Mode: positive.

{"SpectrumId": "S1", "PrecMz": 540.5345, "data": {"83.0605": 16,"88.0773": [19, "C4H10NO+"],"102.0937": 21,"123.0563": 15,"256.2658": [84, "C16H34NO+"],"274.2722": [18, "C16H36NO2+"],"283.2639": [40, "C18H35O2+"],"284.2629": 16,"284.2943": [61, "C18H38NO+"],"302.3116": 13,"311.2990": 86,"312.2927": [15, "C19H38NO2+"],"312.3203": 17,"540.5334": [100, "C34H70NO3+ precursor"]}}
-> Ion formula probably C34H70NO3+. Estimated probability 0.54. Retention time: 4.5 min.

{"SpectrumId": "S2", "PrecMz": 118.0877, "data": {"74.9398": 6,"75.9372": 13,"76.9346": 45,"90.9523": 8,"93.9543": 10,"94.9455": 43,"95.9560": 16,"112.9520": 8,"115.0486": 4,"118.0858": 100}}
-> Ion formula probably C5H12NO2+. Retention time: 3.1 min.

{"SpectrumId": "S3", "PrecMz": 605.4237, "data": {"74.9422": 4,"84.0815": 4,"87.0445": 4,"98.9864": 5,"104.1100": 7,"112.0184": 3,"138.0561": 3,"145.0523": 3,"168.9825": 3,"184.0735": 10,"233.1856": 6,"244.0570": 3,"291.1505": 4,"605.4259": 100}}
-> Unknown. Retention time: 3.8 min.

{"SpectrumId": "S4", "PrecMz": 394.3485, "data": {"93.0589": 3,"105.0764": 2,"106.0656": [5, "C7H8N+"],"134.0981": [100, "C9H12N+"],"135.0964": 4,"149.0244": 3,"184.0737": 3,"210.1324": 3,"250.1590": 3,"251.1677": 3,"322.2552": [11, "C23H32N+"],"323.2579": 4,"336.2706": 4,"394.3495": [67, "C28H44N+ precursor"]}}
-> Likely DODPA, CC(C)(C)CC(C)(C)c1ccc(Nc2ccc(C(C)(C)CC(C)(C)C)cc2)cc1 (C28H43N, [M+H]+). Estimated probability 0.76. Retention time: 4.7 min.
Structure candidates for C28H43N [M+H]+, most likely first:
  DODPA, CC(C)(C)CC(C)(C)c1ccc(Nc2ccc(C(C)(C)CC(C)(C)C)cc2)cc1 (0.76)
  something else (0.24)

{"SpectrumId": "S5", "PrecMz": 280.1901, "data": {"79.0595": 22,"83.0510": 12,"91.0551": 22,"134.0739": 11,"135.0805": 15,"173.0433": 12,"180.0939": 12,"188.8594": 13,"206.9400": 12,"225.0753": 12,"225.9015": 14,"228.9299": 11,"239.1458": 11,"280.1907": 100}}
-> Ion formula C14H27NNaO3+; adduct and structure open. This ion alone may not settle the call. Some main peaks are unassigned, so the spectrum may be mixed. Retention time: 3.0 min.

{"SpectrumId": "S6", "PrecMz": 477.3681, "data": {"84.0831": 10,"86.0967": [10, "C5H12N+"],"116.0590": 6,"123.9355": 6,"135.1180": [6, "C10H15+"],"151.1132": [7, "C10H15O+"],"167.1052": 5,"246.9411": 7,"250.1803": 100,"251.1850": 31,"260.9550": 8,"281.9494": 6,"291.9772": 7,"475.2870": 9}}
-> Ion formula probably C26H50N2NaO4+. This ion alone may not settle the call. Estimated probability 0.53. Retention time: 2.9 min.

{"SpectrumId": "S7", "PrecMz": 339.0766, "data": {"80.0520": 18,"93.0346": [22, "C6H5O+"],"110.0366": 14,"120.0445": [25, "C7H6NO+"],"126.0654": [19, "C5H8N3O+"],"127.0509": [15, "C5H7N2O2+"],"136.0417": 14,"148.0510": [14, "C7H6N3O+"],"154.0624": 100,"155.0702": [65, "C8H11O3+"],"156.0768": [49, "C6H10N3O2+"],"157.0475": 19,"173.0596": [15, "C11H9O2+"],"339.0774": [48, "C13H15N4O5S+ precursor"]}}
-> Ion C13H15N4O5S+, likely [M+H]+ of C13H14N4O5S; structure open. Likely class: Benzene and substituted derivatives. Estimated probability 0.80. Retention time: 2.6 min.
Structure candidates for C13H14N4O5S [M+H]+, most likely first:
  COc1cc(OC)nc(NS(=O)(=O)c2ccc(NC=O)cc2)n1 (in silico) (0.14)
  COc1cc(NS(=O)(=O)c2ccc(NC=O)cc2)nc(OC)n1 (0.09)
  something else (0.77)

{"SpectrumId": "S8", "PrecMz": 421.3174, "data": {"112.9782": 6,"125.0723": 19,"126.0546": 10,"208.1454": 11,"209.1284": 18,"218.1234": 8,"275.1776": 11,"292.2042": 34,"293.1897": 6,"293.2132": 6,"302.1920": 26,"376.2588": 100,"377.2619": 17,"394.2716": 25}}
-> Mass differences fit C2H7N to 376.2588. Retention time: 3.2 min.

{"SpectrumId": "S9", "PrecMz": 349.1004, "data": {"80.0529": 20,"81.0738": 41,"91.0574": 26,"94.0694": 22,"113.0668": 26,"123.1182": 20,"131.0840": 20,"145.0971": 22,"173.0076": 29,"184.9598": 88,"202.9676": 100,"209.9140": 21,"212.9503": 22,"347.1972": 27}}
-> Not annotated. Retention time: 3.0 min.

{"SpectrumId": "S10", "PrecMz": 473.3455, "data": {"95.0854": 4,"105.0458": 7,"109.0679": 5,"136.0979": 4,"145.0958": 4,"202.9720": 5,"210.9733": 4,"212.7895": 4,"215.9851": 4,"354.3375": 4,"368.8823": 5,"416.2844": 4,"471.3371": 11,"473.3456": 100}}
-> No annotation. Retention time: 3.8 min.

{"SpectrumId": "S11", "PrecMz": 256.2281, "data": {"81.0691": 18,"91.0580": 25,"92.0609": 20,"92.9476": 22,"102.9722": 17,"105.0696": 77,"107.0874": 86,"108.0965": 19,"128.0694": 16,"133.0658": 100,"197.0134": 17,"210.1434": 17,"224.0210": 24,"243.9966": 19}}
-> Not annotated. Retention time: 3.2 min.

{"SpectrumId": "S12", "PrecMz": 376.2610, "data": {"91.0563": 7,"125.0722": [9, "C6H9N2O+"],"126.0535": [7, "C6H8NO2+"],"134.0715": [5, "C7H8N3+"],"191.1169": [5, "C11H15N2O+"],"208.1482": 8,"209.1309": 31,"218.1317": 13,"258.0826": 4,"275.1776": [13, "C16H23N2O2+"],"292.2028": [23, "C16H26N3O2+"],"293.1901": 14,"302.1866": [25, "C17H24N3O2+"],"376.2618": [100, "C21H34N3O3+ precursor"]}}
-> Ion formula probably C21H34N3O3+. Estimated probability 0.59. Retention time: 3.2 min.
Structure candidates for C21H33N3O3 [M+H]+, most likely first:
  CC(C)(C)C(=O)Nc1cc(NC(=O)C(C)(C)C)cc(NC(=O)C(C)(C)C)c1 (0.49)
  something else (0.51)

{"SpectrumId": "S13", "PrecMz": 258.2076, "data": {"81.0695": [34, "C6H9+"],"83.0889": 37,"93.0730": 30,"95.0883": 38,"97.0675": 26,"97.1049": 23,"105.0470": 15,"107.0842": [30, "C8H11+"],"111.0836": 15,"163.1484": [54, "C12H19+"],"180.1738": [54, "C12H22N+"],"198.1865": [16, "C12H24NO+"],"226.1813": [100, "C13H24NO2+"],"227.1839": 27}}
-> Ion C14H28NO3+, likely [M+H]+ of C14H27NO3; structure open. This scan alone may not settle the call. Estimated probability 0.89. Retention time: 3.1 min.
Structure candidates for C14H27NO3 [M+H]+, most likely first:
  COC(=O)CCCCCCCCCCCC(N)=O (in silico) (0.07)
  14-amino-14-oxotetradecanoic acid, NC(=O)CCCCCCCCCCCCC(=O)O (in silico) (0.06)
  something else (0.87)

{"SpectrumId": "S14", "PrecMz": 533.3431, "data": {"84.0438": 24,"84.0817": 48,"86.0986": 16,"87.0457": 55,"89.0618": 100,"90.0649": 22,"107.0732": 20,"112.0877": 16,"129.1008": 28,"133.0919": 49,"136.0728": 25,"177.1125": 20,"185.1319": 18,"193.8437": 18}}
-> Unassigned. Retention time: 2.5 min.

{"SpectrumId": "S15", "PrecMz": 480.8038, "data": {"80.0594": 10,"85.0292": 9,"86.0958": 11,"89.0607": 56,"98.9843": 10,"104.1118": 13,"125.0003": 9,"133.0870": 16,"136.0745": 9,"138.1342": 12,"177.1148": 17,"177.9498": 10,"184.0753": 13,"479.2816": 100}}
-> Unknown. Retention time: 2.5 min.

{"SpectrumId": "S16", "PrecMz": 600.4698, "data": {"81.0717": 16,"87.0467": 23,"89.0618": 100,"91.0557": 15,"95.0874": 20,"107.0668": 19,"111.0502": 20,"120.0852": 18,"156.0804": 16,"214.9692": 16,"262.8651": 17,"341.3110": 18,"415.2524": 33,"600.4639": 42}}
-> Ion formula probably C30H66NO10+. This scan alone may not settle the call. Some main peaks are unassigned, so the spectrum may be mixed. Retention time: 3.8 min.

{"SpectrumId": "S17", "PrecMz": 238.1449, "data": {"93.0709": [6, "C7H9+"],"95.0729": 6,"107.0732": 6,"107.0904": 5,"109.0667": 25,"119.0871": [22, "C9H11+"],"121.0896": 10,"135.1044": 9,"136.1133": [34, "C9H14N+"],"148.0762": [44, "C9H10NO+"],"150.1333": 10,"178.1239": [100, "C11H16NO+"],"179.1263": 20,"238.1433": [39, "C13H20NO3+ precursor"]}}
-> Ion C13H20NO3+, likely [M+H]+ of C13H19NO3; structure open. This scan alone may not settle the call. Estimated probability 0.88. Retention time: 2.9 min.

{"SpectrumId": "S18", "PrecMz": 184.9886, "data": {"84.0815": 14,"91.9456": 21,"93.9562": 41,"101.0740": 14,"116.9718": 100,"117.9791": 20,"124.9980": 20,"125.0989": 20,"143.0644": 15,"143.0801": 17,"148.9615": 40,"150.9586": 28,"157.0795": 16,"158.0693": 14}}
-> Likely inorganic or metal-containing ion. This scan alone may not settle the call. Estimated probability 0.76. Retention time: 5.3 min.

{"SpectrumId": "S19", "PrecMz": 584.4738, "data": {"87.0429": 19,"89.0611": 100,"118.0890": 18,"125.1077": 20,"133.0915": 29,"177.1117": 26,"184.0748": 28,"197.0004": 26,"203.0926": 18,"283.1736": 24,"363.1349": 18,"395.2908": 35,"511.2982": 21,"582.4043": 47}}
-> Ion formula probably C30H66NO9+. This scan alone may not settle the call. Retention time: 4.1 min.

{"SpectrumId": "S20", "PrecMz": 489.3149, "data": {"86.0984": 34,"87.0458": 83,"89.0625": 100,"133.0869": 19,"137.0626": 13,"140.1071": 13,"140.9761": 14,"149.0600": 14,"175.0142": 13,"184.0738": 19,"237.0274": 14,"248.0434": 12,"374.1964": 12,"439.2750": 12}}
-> No annotation. Retention time: 2.5 min.

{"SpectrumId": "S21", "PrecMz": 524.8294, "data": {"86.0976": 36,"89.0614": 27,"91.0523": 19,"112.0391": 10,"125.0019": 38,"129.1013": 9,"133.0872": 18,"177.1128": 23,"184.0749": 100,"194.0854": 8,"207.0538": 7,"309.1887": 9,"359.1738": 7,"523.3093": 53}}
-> Not annotated. Retention time: 2.5 min.

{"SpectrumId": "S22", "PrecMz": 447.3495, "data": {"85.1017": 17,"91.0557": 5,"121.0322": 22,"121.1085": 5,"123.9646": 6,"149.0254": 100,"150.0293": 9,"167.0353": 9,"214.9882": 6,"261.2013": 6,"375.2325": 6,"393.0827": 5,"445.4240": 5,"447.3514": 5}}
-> Ion C28H47O4+, likely [M+H]+ of C28H46O4; structure open. Some main peaks are unassigned, so the spectrum may be mixed. Retention time: 4.8 min.

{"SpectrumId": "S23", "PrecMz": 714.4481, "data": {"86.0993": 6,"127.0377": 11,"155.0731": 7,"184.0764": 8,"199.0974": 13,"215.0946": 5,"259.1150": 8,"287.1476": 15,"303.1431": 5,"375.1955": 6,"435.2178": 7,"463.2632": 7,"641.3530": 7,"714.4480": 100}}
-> No annotation. Retention time: 3.6 min.

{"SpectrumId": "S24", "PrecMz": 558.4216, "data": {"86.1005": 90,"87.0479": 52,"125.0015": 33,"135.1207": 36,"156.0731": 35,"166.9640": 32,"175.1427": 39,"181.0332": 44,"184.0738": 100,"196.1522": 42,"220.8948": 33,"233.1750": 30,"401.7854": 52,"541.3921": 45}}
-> Mass differences fit NH3 to 541.3921. Retention time: 3.0 min.

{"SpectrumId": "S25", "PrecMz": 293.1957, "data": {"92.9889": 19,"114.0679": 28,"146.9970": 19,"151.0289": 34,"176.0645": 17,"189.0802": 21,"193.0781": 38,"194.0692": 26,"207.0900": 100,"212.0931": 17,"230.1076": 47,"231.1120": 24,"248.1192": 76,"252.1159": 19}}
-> No confident match or formula. Retention time: 2.7 min.

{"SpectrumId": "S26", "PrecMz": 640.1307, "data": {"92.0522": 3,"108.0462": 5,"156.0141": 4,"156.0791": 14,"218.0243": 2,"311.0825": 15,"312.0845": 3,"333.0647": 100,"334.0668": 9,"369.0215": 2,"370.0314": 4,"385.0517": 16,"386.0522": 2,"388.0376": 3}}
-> Formula candidates: C30H26NO15+ (score 0.25, explains 96%). Retention time: 2.6 min.

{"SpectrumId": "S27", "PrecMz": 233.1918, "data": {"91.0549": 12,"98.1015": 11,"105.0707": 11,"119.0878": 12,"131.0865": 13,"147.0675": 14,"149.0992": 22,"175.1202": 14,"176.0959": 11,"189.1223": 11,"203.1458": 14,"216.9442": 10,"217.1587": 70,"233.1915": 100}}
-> No annotation. Retention time: 3.4 min.

{"SpectrumId": "S28", "PrecMz": 393.2866, "data": {"125.0724": [11, "C6H9N2O+"],"126.0522": 8,"208.1453": [17, "C11H18N3O+"],"209.1288": [17, "C11H17N2O2+"],"218.1321": 11,"219.1151": 4,"274.1972": 5,"275.1774": [19, "C16H23N2O2+"],"292.2031": [18, "C16H26N3O2+"],"293.1865": [7, "C16H25N2O3+"],"302.1858": 26,"358.2542": 5,"376.2601": [100, "C21H34N3O3+"],"377.2645": 20}}
-> Tentatively CC(C)(C)C(=O)Nc1cc(NC(=O)C(C)(C)C)cc(NC(=O)C(C)(C)C)c1 (C21H33N3O3, [M+NH4]+). Likely class: Benzene and substituted derivatives. Estimated probability 0.63. Retention time: 3.1 min.
Structure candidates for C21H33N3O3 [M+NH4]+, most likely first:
  CC(C)(C)C(=O)Nc1cc(NC(=O)C(C)(C)C)cc(NC(=O)C(C)(C)C)c1 (0.63)
  N-[3,5-bis(2-methylbutanoylamino)phenyl]-2-methylbutanamide, CCC(C)C(=O)Nc1cc(NC(=O)C(C)CC)cc(NC(=O)C(C)CC)c1 (0.05)
  something else (0.32)

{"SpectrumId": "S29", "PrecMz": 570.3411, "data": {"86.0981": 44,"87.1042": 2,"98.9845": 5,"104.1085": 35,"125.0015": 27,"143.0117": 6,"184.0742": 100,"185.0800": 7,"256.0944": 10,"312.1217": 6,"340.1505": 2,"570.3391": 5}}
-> Formula candidates: C26H53NO10P+ (score 0.19, explains 93%). Retention time: 3.3 min.

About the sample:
Sample origin: Mus musculus
MS platform: maXis
Preparation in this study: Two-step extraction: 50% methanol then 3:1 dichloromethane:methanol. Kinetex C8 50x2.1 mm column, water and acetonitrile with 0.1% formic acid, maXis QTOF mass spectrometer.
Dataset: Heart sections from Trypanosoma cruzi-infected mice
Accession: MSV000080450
